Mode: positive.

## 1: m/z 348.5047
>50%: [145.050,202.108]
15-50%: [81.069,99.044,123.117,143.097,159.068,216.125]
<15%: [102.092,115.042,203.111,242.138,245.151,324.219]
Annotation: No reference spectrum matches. No confident formula. tR 3.2 min.

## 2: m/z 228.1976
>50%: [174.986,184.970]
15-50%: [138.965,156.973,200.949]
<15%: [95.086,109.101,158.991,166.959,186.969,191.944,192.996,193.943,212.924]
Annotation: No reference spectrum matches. No confident formula. tR 4.9 min.

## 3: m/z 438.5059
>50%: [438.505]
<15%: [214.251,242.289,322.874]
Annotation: The ion is C30H64N+. This scan alone may not settle the call. tR 9.0 min.

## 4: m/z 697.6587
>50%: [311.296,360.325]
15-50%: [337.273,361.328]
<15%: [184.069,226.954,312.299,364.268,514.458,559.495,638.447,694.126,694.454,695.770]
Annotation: The ion is C44H86N2NaO2+. This scan alone may not settle the call. Estimated probability 0.97. tR 9.2 min.
Peak assignments: m/z 311.296 C20H39O2+; m/z 360.325 C22H43NNaO+

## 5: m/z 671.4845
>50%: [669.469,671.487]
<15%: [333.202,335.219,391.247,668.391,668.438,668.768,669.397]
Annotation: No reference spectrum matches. Formula candidates: C36H67N2O9+ (score 0.39, explains 63%). tR 9.6 min.

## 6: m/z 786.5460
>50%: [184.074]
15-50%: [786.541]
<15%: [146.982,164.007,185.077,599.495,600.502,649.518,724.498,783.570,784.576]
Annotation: Tentative composition C46H77NO7P+. Estimated probability 0.54. tR 9.6 min.
Peak assignments: m/z 184.074 C5H15NO4P+; m/z 786.541 precursor

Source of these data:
Species: Mus musculus
Mass spectrometer: impact
Study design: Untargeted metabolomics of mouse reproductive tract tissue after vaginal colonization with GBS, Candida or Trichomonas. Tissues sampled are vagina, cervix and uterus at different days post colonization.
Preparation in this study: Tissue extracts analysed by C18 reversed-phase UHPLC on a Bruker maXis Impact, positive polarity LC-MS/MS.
Run details: method: C18 RP-UHPLC positive maXis Impact; material: cervix; treatment: Trichomonas colonization
Repository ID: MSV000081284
